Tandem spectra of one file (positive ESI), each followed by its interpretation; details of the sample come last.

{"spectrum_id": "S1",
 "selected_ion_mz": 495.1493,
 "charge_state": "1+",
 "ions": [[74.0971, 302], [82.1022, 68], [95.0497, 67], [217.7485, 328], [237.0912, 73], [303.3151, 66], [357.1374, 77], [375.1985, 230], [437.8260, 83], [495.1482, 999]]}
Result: Small ions: 95.0497 C6H7O+, 74.0971 C4H12N+. No confident formula. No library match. tR 188 s.

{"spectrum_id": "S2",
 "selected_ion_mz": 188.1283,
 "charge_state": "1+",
 "ions": [[58.0659, 898, "C3H8N+"], [67.0549, 70, "C5H7+"], [71.0497, 218, "C4H7O+"], [83.0860, 229, "C6H11+"], [91.0581, 71], [97.1015, 396, "C7H13+ (C2H5NO3 lost)"], [107.0861, 388, "C8H11+ (CH7NO3 lost)"], [114.0914, 206, "C6H12NO+ (C3H6O2 lost)"], [118.0866, 987, "C5H12NO2+ (C4H6O lost)"], [124.1120, 187, "C8H14N+ (CH2O2 + H2O lost)"], [125.0965, 428, "C8H13O+ (CH5NO2 lost)"], [128.0979, 62], [128.1072, 382, "C7H14NO+ (C2H4O2 lost)"], [135.0805, 262, "C9H11O+ (2 H2O + NH3 lost)"], [142.1229, 260, "C8H16NO+ (CH2O2 lost)"], [149.0449, 298], [152.1078, 112, "C9H14NO+ (2 H2O lost)"], [153.0908, 198, "C9H13O2+ (H2O + NH3 lost)"], [156.1019, 76, "C8H14NO2+ (CH4O lost)"], [160.0757, 104], [167.0554, 999], [170.1178, 744, "C9H16NO2+ (H2O lost)"]]}
Result: The ion is C9H18NO3+. tR 199 s.

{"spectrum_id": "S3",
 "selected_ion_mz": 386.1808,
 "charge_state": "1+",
 "ions": [[57.0707, 84, "C4H9+"], [59.0499, 71, "C3H7O+"], [74.0970, 999], [103.0393, 143, "C4H7O3+"], [117.0549, 261, "C5H9O3+"]]}
Result: Best ion formula, uncertain: C18H28NO8+. tR 206 s.

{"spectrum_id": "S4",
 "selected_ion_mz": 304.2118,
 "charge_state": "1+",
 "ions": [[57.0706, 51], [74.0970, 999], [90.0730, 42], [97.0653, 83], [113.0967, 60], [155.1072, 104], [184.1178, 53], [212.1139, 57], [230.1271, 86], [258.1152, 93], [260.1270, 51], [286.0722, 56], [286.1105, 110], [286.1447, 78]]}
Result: Ranked ion formulas (unconfirmed): C15H30NO5+ (42% of fragment height). If right, neutral C15H29NO5, [M+H]+. If C15H30NO5+: fragment formulas: 155.1072 C9H15O2+, 113.0967 C7H13O+, 97.0653 C6H9O+, 74.0970 C4H12N+, 57.0706 C4H9+. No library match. tR 235 s.

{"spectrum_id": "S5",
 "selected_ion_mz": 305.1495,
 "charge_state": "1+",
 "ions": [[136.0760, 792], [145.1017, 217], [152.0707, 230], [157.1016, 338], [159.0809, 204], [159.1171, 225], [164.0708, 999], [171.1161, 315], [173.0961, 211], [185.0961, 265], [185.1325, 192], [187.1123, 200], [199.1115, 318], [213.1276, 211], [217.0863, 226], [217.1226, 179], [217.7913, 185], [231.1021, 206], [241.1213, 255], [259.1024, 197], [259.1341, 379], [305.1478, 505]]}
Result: Small ions: 159.1171 C12H15+, 157.1016 C12H13+, 152.0707 C8H10NO2+, 145.1017 C11H13+, 136.0760 C8H10NO+. Possible markers: 136.0760 (tyrosine immonium). Ranked ion formulas (unconfirmed): C16H21N2O4+ (63% of fragment height). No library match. tR 250 s.

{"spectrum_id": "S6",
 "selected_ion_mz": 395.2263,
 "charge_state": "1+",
 "ions": [[74.0971, 392, "C4H12N+"], [83.0495, 82, "C5H7O+"], [89.0602, 999], [119.0858, 90, "C9H11+"], [133.0860, 390], [135.0803, 96, "C9H11O+"], [173.0961, 90, "C12H13O+"], [177.1116, 136], [183.1170, 81, "C14H15+"], [185.0957, 87], [189.0914, 79, "C12H13O2+"], [211.1115, 76, "C15H15O+"], [215.1068, 90, "C14H15O2+"], [217.1223, 74, "C14H17O2+"], [229.0850, 82], [243.1014, 97], [257.1181, 93], [271.0959, 80], [271.1323, 87], [285.1116, 99], [313.1442, 77], [331.1176, 76]]}
Result: Best ion formula, uncertain: C17H32N4NaO5+. This spectrum alone may not be enough to confirm it. tR 266 s.

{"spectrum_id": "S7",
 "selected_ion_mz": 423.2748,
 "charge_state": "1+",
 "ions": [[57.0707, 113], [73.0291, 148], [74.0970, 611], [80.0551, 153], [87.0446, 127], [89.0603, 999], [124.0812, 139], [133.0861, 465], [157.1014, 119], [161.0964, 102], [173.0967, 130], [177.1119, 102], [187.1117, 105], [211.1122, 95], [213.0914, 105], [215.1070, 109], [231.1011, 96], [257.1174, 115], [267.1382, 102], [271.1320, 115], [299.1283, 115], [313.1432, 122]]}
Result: Small ions: 157.1014 C12H13+, 133.0861 C6H13O3+, 89.0603 C4H9O2+, 87.0446 C4H7O2+, 74.0970 C4H12N+, 73.0291 C3H5O2+. Possible markers: 133.0861 (polyethylene glycol unit), 89.0603 (polyethylene glycol unit). No confident formula. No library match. tR 274 s.

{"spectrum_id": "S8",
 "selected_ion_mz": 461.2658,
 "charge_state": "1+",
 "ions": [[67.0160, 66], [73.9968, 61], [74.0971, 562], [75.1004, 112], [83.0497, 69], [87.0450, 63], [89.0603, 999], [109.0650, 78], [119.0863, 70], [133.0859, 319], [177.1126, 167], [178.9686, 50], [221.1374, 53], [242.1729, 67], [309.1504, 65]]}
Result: Small ions: 133.0859 C6H13O3+, 119.0863 C9H11+, 109.0650 C7H9O+, 89.0603 C4H9O2+, 83.0497 C5H7O+, 74.0971 C4H12N+. Possible markers: 133.0859 (polyethylene glycol unit), 89.0603 (polyethylene glycol unit). No confident formula. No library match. tR 285 s.

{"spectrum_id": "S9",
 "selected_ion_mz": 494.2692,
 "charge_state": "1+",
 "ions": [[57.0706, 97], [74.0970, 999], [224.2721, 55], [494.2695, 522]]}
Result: Ranked ion formulas (unconfirmed): C33H36NO3+ (46% of fragment height). If right, neutral C33H35NO3, [M+H]+. If C33H36NO3+: main product ions: 74.0970 C4H12N+, 57.0706 C4H9+. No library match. tR 291 s.

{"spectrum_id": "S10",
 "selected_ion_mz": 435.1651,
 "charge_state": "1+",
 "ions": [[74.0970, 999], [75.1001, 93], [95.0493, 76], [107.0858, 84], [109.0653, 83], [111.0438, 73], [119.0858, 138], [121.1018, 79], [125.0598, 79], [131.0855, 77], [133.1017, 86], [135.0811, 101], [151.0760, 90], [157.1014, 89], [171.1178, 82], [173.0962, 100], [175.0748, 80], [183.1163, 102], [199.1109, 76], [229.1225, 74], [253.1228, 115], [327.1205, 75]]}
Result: Small ions: 173.0962 C12H13O+, 171.1178 C13H15+, 157.1014 C12H13+, 151.0760 C9H11O2+, 135.0811 C9H11O+, 133.1017 C10H13+, 131.0855 C10H11+, 125.0598 C7H9O2+, 121.1018 C9H13+, 119.0858 C9H11+, 109.0653 C7H9O+, 107.0858 C8H11+, 95.0493 C6H7O+, 74.0970 C4H12N+. No confident formula. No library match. tR 334 s.

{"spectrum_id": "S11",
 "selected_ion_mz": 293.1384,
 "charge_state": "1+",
 "ions": [[93.0702, 395, "C7H9+"], [107.0860, 699, "C8H11+"], [119.0854, 440, "C9H11+"], [133.1012, 361, "C10H13+"], [135.0807, 457, "C9H11O+"], [145.1012, 509, "C11H13+"], [153.0913, 999, "C9H13O2+"], [159.0802, 402, "C11H11O+"], [159.1167, 544, "C12H15+"], [173.0959, 421, "C12H13O+"], [175.1119, 377, "C12H15O+"], [182.1172, 518], [187.1116, 588, "C13H15O+"], [201.0905, 348], [201.1271, 486, "C14H17O+ (C2H4O4 lost)"], [205.1222, 450, "C13H17O2+ (C3H4O3 lost)"], [213.1385, 353], [215.1069, 378, "C14H15O2+ (C2H6O3 lost)"], [229.1221, 433, "C15H17O2+ (CH2O2 + H2O lost)"], [247.1317, 622], [251.1180, 383], [275.1274, 495]]}
Result: Ion C16H21O5+, likely [M+H]+ of C16H20O5; structure open. tR 335 s.

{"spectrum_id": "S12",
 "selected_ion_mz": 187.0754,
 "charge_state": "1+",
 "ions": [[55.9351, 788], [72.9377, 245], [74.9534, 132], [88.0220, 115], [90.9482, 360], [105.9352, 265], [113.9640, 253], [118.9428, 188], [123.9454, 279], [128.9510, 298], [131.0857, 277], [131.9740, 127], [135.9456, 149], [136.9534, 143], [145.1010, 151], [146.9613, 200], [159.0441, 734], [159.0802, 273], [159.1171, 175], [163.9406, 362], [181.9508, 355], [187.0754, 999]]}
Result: The ion is C12H11O2+. Some main peaks are unassigned, so the spectrum may be mixed. tR 345 s.

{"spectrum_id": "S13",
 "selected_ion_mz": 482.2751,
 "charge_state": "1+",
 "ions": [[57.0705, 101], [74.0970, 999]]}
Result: Small ions: 74.0970 C4H12N+, 57.0705 C4H9+. Ranked ion formulas (unconfirmed): C25H40NO8+ (76% of fragment height). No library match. tR 354 s.

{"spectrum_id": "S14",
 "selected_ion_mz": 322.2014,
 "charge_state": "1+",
 "ions": [[58.0659, 41, "C3H8N+"], [74.0970, 92, "C4H12N+"], [107.0856, 43, "C8H11+"], [111.0804, 40, "C7H11O+"], [121.0650, 253, "C8H9O+"], [121.1014, 54, "C9H13+"], [123.0806, 38, "C8H11O+"], [124.0757, 187, "C7H10NO+"], [138.0912, 87, "C8H12NO+"], [188.1127, 49], [192.1380, 71, "C12H18NO+"], [220.1331, 102, "C13H18NO2+"], [221.0136, 38], [222.1488, 54, "C13H20NO2+"], [238.1438, 63, "C13H20NO3+ (C5H8O lost)"], [258.1550, 48], [276.1646, 37], [286.1803, 101, "C18H24NO2+ (2 H2O lost)"], [299.0595, 44], [304.1566, 60], [304.1906, 368], [322.2017, 999, "precursor"]]}
Result: The ion is C18H28NO4+. tR 376 s.

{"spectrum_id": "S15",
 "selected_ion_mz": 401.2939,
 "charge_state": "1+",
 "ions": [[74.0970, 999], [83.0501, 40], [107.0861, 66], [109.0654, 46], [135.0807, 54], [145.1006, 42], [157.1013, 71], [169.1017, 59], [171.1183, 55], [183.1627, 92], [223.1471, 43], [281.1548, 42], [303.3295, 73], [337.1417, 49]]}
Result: Small ions: 169.1017 C13H13+, 157.1013 C12H13+, 135.0807 C9H11O+, 107.0861 C8H11+, 74.0970 C4H12N+. No confident formula. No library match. tR 389 s.

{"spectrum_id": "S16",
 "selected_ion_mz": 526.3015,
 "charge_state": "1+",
 "ions": [[57.0706, 123, "C4H9+"], [74.0971, 999, "C4H12N+"]]}
Result: Best ion formula, uncertain: C27H44NO9+. This ion alone may not settle the call. tR 401 s.

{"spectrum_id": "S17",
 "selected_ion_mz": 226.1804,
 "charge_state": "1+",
 "ions": [[55.0547, 28, "C4H7+"], [58.0660, 32, "C3H8N+"], [75.0024, 30], [81.0705, 28, "C6H9+"], [83.0861, 55, "C6H11+"], [95.0858, 36, "C7H11+"], [110.0962, 75, "C7H12N+"], [138.0919, 70, "C8H12NO+ (C5H12O lost)"], [180.1745, 212, "C12H22N+ (CH2O2 lost)"], [198.1851, 39, "C12H24NO+ (CO lost)"], [208.1695, 603, "C13H22NO+ (H2O lost)"], [211.1092, 33], [226.1803, 999, "precursor"]]}
Result: Ion C13H24NO2+, likely [M+H]+ of C13H23NO2; structure open. tR 401 s.

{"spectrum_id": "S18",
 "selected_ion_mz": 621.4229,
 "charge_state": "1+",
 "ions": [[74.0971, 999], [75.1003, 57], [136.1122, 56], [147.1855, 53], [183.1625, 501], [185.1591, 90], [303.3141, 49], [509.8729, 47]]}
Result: Small ions: 136.1122 C9H14N+, 74.0971 C4H12N+. No confident formula. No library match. tR 402 s.

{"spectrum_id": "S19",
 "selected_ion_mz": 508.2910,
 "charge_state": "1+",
 "ions": [[57.0706, 114, "C4H9+"], [74.0971, 999, "C4H12N+"], [218.0791, 110]]}
Result: Best ion formula, uncertain: C27H42NO8+. A better scan would help confirm this. tR 431 s.

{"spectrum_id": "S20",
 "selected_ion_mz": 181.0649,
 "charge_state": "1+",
 "ions": [[93.0704, 36], [107.0859, 36], [116.9728, 46], [121.1016, 263], [125.0600, 28], [135.1171, 64], [152.0621, 125, "C12H8+•"], [153.0700, 703, "C12H9+ (CO lost)"], [157.9486, 66], [163.1119, 36], [181.0649, 999, "precursor"]]}
Result: Best ion formula, uncertain: C13H9O+. A better scan would help confirm this. tR 440 s.
Ranked candidates: Fluorenone, O=C1c2ccccc2-c2ccccc21 as [M+H]+, p=0.16; 4-phenylbenzoic-acid, O=C(O)c1ccc(-c2ccccc2)cc1 as [M+H-H2O]+, p=0.03; something else, p=0.81

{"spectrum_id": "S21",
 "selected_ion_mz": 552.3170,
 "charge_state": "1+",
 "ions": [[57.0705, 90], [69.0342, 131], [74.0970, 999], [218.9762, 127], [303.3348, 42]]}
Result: Small ions: 74.0970 C4H12N+, 69.0342 C4H5O+, 57.0705 C4H9+. No confident formula. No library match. tR 446 s.

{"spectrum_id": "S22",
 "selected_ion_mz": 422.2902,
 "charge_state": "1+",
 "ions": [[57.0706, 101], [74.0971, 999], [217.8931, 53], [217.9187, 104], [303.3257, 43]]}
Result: Ranked ion formulas (unconfirmed): C24H40NO5+ (39% of fragment height). If C24H40NO5+: main product ions: 74.0971 C4H12N+, 57.0706 C4H9+. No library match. tR 455 s.

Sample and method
Source given for the study: environmental samples
Mass spectrometer: Q Exactive HF
Preparation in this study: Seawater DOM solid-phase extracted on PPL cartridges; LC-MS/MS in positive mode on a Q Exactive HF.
This injection: method: LC-MS/MS positive mode, Q Exactive HF; setting: incubation experiment E2; material: seawater dissolved organic matter; extract: PPL solid-phase extraction
Data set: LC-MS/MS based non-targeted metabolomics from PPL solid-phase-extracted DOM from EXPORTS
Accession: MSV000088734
